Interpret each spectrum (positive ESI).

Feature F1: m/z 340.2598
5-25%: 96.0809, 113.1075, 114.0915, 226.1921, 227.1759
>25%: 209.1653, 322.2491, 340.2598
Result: [M+H]+ of C18H33N3O3, probably O=C1CCCCCNC(=O)CCCCCNC(=O)CCCCCN1. Class: Lactams. Confidence 0.74. RT = 3.7 min.
Annotated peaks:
- 96.0809 C6H10N+
- 113.1075 C6H13N2+
- 114.0915 C6H12NO+
- 209.1653 C12H21N2O+
- 226.1921 C12H24N3O+
- 227.1759 C12H23N2O2+
- 322.2491 C18H32N3O2+ loss of H2O
- 340.2598 C18H34N3O3+ (precursor)
Chance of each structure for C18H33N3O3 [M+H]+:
- 0.74 O=C1CCCCCNC(=O)CCCCCNC(=O)CCCCCN1
- 0.26 none of these

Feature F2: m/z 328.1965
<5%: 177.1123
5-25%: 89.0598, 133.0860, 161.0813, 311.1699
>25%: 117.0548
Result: [M+NH4]+ of C13H26O8, probably COC(=O)COCCOCCOCCOCCOCCO. Confidence 0.73. RT = 3.7 min.
Annotated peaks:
- 89.0598 C4H9O2+
- 117.0548 C5H9O3+
- 133.0860 C6H13O3+
- 161.0813 C7H13O4+
- 177.1123 C8H17O4+
- 311.1699 C13H27O8+ loss of NH3
Chance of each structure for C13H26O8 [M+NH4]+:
- 0.73 COC(=O)COCCOCCOCCOCCOCCO
- 0.27 none of these

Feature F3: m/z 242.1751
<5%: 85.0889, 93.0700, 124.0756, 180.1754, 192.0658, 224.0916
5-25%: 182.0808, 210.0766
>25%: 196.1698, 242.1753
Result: Ion C13H24NO3+, likely [M+H]+ of C13H23NO3; structure open. Confidence 0.86. RT = 3.7 min.
Annotated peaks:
- 93.0700 C7H9+
- 124.0756 C7H10NO+
- 180.1754 C12H22N+ loss of CH2O3
- 196.1698 C12H22NO+ loss of CH2O2
- 242.1753 C13H24NO3+ (precursor)

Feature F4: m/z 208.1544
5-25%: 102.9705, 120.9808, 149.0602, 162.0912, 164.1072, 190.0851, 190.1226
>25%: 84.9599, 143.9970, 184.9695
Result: Tentative composition C9H22NO4+. This spectrum alone may not be enough to confirm it. Some main peaks are unassigned, so the spectrum may be mixed. RT = 3.8 min

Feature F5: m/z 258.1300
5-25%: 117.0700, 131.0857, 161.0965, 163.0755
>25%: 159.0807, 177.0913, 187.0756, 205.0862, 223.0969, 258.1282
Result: Low-mass fragments fit 131.0857 C10H11+, 117.0700 C9H9+. RT = 3.8 min

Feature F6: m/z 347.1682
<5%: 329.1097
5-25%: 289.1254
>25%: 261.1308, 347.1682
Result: Ion C14H28NaO8+, likely [M+Na]+ of C14H28O8; structure open. This ion alone may not settle the call. Confidence 0.77. RT = 3.8 min.
Annotated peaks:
- 261.1308 C10H22NaO6+ loss of C4H6O2
- 289.1254 C11H22NaO7+ loss of C3H6O
- 347.1682 C14H28NaO8+ (precursor)

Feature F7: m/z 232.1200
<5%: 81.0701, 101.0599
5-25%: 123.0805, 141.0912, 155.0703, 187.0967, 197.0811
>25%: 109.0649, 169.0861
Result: Low-mass fragments fit 141.0912 C8H13O2+, 123.0805 C8H11O+, 109.0649 C7H9O+. RT = 3.8 min

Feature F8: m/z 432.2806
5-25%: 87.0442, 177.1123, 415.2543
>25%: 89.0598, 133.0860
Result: [M+NH4]+ of C18H38O10, probably Nonaethylene glycol, OCCOCCOCCOCCOCCOCCOCCOCCOCCO. Confidence 0.88. RT = 3.8 min.
Annotated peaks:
- 87.0442 C4H7O2+
- 89.0598 C4H9O2+
- 133.0860 C6H13O3+
- 177.1123 C8H17O4+
- 415.2543 C18H39O10+ loss of NH3
Chance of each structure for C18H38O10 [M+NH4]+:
- 0.88 Nonaethylene glycol, OCCOCCOCCOCCOCCOCCOCCOCCOCCO
- 0.12 none of these

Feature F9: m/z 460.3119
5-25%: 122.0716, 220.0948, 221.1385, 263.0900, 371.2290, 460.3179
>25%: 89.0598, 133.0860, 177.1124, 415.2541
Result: Tentatively PEG-10EO, CCOCCOCCOCCOCCOCCOCCOCCOCCOCCO (C20H42O10, [M+NH4]+). Confidence 0.54. RT = 3.9 min.
Annotated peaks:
- 89.0598 C4H9O2+
- 133.0860 C6H13O3+
- 177.1124 C8H17O4+
- 221.1385 C10H21O5+
- 371.2290 C16H35O9+ loss of C4H11NO
- 415.2541 C18H39O10+ loss of C2H7N
Chance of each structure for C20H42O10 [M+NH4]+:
- 0.54 PEG-10EO, CCOCCOCCOCCOCCOCCOCCOCCOCCOCCO
- 0.46 none of these

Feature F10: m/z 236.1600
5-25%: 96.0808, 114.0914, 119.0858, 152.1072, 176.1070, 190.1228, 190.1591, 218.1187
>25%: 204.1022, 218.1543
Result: Low-mass fragments fit 114.0914 C6H12NO+. RT = 3.9 min

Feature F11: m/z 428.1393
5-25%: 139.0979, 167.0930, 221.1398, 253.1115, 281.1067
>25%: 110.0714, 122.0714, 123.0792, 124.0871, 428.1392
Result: Formula candidates: C20H22N5O4S+, score 0.61. If right, neutral C20H21N5O4S, [M+H]+. Under C20H22N5O4S+: assigned ions: 281.1067 C12H17N4O2S+, 253.1115 C11H17N4OS+, 167.0930 C7H11N4O+, 139.0979 C6H11N4+, 124.0871 C6H10N3+, 122.0714 C6H8N3+, 110.0714 C5H8N3+. RT = 3.9 min

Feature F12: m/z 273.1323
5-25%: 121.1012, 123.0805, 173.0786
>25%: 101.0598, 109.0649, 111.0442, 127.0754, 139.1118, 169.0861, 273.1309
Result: Precursor loses C6H10O4 to 127.0754. Low-mass fragments fit 139.1118 C9H15O+, 127.0754 C7H11O2+, 123.0805 C8H11O+, 121.1012 C9H13+, 111.0442 C6H7O2+, 109.0649 C7H9O+, 101.0598 C5H9O2+. RT = 3.9 min

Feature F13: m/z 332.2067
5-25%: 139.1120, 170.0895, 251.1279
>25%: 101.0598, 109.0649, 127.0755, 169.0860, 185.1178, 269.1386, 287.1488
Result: Formula candidates: C16H30NO6+, score 0.81. Under C16H30NO6+: fragments: 287.1488 C14H23O6+, 269.1386 C14H21O5+, 251.1279 C14H19O4+, 185.1178 C10H17O3+, 169.0860 C9H13O3+, 139.1120 C9H15O+, 127.0755 C7H11O2+, 109.0649 C7H9O+, 101.0598 C5H9O2+. Precursor loses C2H7N to 287.1488. RT = 3.9 min

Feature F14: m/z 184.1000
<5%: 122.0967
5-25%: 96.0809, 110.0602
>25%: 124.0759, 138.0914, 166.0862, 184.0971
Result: Unassigned. RT = 3.9 min

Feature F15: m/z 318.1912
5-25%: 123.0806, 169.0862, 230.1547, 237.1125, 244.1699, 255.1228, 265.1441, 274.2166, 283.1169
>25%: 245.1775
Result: Composition C15H28NO6+; not identified further. This scan alone may not settle the call. RT = 4.0 min

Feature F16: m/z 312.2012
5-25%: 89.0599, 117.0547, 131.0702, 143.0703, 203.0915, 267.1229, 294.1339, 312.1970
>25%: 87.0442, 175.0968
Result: Ion C13H30NO7+, likely [M+NH4]+ of C13H26O7; structure open. Confidence 0.90. RT = 4.0 min.
Annotated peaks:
- 87.0442 C4H7O2+
- 89.0599 C4H9O2+
- 117.0547 C5H9O3+
- 131.0702 C6H11O3+
- 143.0703 C7H11O3+

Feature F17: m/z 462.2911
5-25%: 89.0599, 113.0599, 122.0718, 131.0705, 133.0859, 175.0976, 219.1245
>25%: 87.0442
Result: Ion C19H44NO11+, likely [M+NH4]+ of C19H40O11; structure open. Class: Organooxygen compounds. Confidence 0.75. RT = 4.0 min.
Annotated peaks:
- 87.0442 C4H7O2+
- 89.0599 C4H9O2+
- 113.0599 C6H9O2+
- 131.0705 C6H11O3+
- 133.0859 C6H13O3+
- 175.0976 C8H15O4+
Chance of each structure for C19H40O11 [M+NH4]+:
- 0.18 COC(O)COCCOCCOCCOCCOCCOCCOCCOCCO
- 0.05 OCCOCCOCCOCCOCCOCCOCCOCCOCCOCO
- 0.77 none of these

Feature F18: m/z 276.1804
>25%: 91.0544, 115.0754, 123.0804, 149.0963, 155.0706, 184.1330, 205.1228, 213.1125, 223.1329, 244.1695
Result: Tentative composition C13H26NO5+. Confidence 0.79. RT = 4.0 min.
Annotated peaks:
- 91.0544 C7H7+
- 115.0754 C6H11O2+
- 123.0804 C8H11O+
- 149.0963 C10H13O+
- 184.1330 C10H18NO2+ loss of C3H8O3
- 205.1228 C13H17O2+ loss of H9NO3
- 213.1125 C11H17O4+ loss of C2H9NO
- 223.1329 C13H19O3+ loss of 2 H2O + NH3

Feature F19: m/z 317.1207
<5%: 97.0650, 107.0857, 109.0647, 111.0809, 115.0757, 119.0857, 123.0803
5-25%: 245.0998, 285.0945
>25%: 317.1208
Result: Tentative composition C12H22NaO8+. This scan alone may not settle the call. Confidence 0.67. RT = 4.0 min.
Annotated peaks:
- 97.0650 C6H9O+
- 107.0857 C8H11+
- 109.0647 C7H9O+
- 111.0809 C7H11O+
- 115.0757 C6H11O2+
- 119.0857 C9H11+
- 123.0803 C8H11O+
- 245.0998 C9H18NaO6+ loss of C3H4O2
- 285.0945 C11H18NaO7+ loss of CH4O
- 317.1208 C12H22NaO8+ (precursor)

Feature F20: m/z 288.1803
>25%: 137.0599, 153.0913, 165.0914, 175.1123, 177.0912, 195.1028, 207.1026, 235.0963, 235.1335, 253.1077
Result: Tentative composition C14H26NO5+. This scan alone may not settle the call. Confidence 0.85. RT = 4.0 min.
Annotated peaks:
- 137.0599 C8H9O2+
- 153.0913 C9H13O2+
- 175.1123 C12H15O+
- 177.0912 C11H13O2+
- 195.1028 C11H15O3+ loss of C3H11NO2
- 207.1026 C12H15O3+ loss of C2H11NO2
- 235.1335 C14H19O3+ loss of 2 H2O + NH3

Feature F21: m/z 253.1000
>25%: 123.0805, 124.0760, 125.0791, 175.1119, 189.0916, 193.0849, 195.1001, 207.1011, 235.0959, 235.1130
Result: Low-mass fragments fit 124.0760 C7H10NO+, 123.0805 C8H11O+. RT = 4.0 min

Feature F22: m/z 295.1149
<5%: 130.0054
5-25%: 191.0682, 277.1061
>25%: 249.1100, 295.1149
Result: Tentative composition C13H20NaO6+. This ion alone may not settle the call. Confidence 0.89. RT = 4.1 min.
Annotated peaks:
- 191.0682 C9H12NaO3+
- 249.1100 C12H18NaO4+ loss of CH2O2
- 295.1149 C13H20NaO6+ (precursor)

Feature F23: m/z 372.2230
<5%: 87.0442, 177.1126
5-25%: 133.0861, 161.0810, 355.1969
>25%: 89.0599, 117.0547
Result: [M+NH4]+ of C15H30O9, probably COC(=O)COCCOCCOCCOCCOCCOCCO. Class: Carboxylic acids and derivatives. Confidence 0.73. RT = 4.1 min.
Annotated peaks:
- 87.0442 C4H7O2+
- 89.0599 C4H9O2+
- 117.0547 C5H9O3+
- 133.0861 C6H13O3+
- 161.0810 C7H13O4+
- 177.1126 C8H17O4+
- 355.1969 C15H31O9+ loss of NH3
Chance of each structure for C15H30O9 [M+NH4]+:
- 0.73 COC(=O)COCCOCCOCCOCCOCCOCCO
- 0.05 O=C(O)CCOCCOCCOCCOCCOCCOCCO
- 0.22 none of these

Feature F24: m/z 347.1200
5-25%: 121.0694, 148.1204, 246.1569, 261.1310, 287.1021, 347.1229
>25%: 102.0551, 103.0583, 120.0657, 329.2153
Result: Low-mass fragments fit 120.0657 C4H10NO3+, 102.0551 C4H8NO2+. RT = 4.1 min

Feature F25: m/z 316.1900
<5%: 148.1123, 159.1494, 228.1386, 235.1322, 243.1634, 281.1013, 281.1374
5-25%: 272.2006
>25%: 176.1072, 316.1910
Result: Tentative composition C19H26NO3+. This scan alone may not settle the call. Confidence 0.66. RT = 4.1 min.
Annotated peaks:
- 148.1123 C10H14N+
- 176.1072 C11H14NO+
- 228.1386 C15H18NO+ loss of C4H8O2
- 235.1322 C14H19O3+ loss of C5H7N
- 272.2006 C18H26NO+ loss of CO2
- 316.1910 C19H26NO3+ (precursor)

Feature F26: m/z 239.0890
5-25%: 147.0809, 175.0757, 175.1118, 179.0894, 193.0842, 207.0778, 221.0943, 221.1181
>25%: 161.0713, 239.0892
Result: Composition C10H16NaO5+; not identified further. This ion alone may not settle the call. RT = 4.1 min

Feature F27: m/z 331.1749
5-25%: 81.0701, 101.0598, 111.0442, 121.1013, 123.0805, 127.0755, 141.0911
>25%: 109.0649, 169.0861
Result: Tentative composition C16H27O7+. Confidence 0.53. RT = 4.2 min.
Annotated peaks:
- 81.0701 C6H9+
- 101.0598 C5H9O2+
- 109.0649 C7H9O+
- 111.0442 C6H7O2+
- 121.1013 C9H13+
- 123.0805 C8H11O+
- 127.0755 C7H11O2+
- 141.0911 C8H13O2+
- 169.0861 C9H13O3+

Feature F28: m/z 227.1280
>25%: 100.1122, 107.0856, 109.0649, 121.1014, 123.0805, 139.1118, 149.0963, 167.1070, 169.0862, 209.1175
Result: Ion C12H19O4+, likely [M+H]+ of C12H18O4; structure open. Confidence 0.80. RT = 4.2 min.
Annotated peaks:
- 107.0856 C8H11+
- 109.0649 C7H9O+
- 121.1014 C9H13+
- 123.0805 C8H11O+
- 139.1118 C9H15O+ loss of C3H4O3
- 149.0963 C10H13O+ loss of C2H6O3
- 167.1070 C10H15O2+ loss of C2H4O2
- 169.0862 C9H13O3+ loss of C3H6O
- 209.1175 C12H17O3+ loss of H2O

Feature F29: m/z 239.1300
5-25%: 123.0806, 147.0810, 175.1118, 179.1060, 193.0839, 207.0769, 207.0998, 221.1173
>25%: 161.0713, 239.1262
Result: No confident match or formula. RT = 4.2 min

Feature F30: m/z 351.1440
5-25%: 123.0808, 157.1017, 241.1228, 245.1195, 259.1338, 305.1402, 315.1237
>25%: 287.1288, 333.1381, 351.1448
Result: Ion C18H23O7+, likely [M+H]+ of C18H22O7; structure open. Confidence 0.92. RT = 4.2 min.
Annotated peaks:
- 123.0808 C8H11O+
- 157.1017 C12H13+
- 241.1228 C16H17O2+
- 259.1338 C16H19O3+ loss of C2H4O4
- 287.1288 C17H19O4+ loss of CH2O2 + H2O
- 315.1237 C18H19O5+ loss of 2 H2O
- 351.1448 C18H23O7+ (precursor)
Chance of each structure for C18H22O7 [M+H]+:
- 0.07 CCc1oc(=O)cc2c1CC1OC(=O)C3(C)C(O)C(O)C(O)C2(C)C13
- 0.07 CC(C)C1OC(=O)C2=C1C(O)C1OC(=O)C3(C)C(O)C4OC4C2(C)C13
- 0.05 CC1C(=O)OC2CC34C5CC(C(C)(C)C)C3C(=O)OC4(C(=O)O5)C21O
- 0.03 CC(O)C1OC(=O)C=C2C3(C)C(O)CCC4(C)C(=O)OC(C43)C3OC213
- 0.78 none of these

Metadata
Organism: Pseudo-nitzschia multiseries
Acquired on: Q-Exactive
Extract: filtered (DOM)
Material: culture dissolved organic matter
Title: Pseudonitzschia Metabolomes
Repository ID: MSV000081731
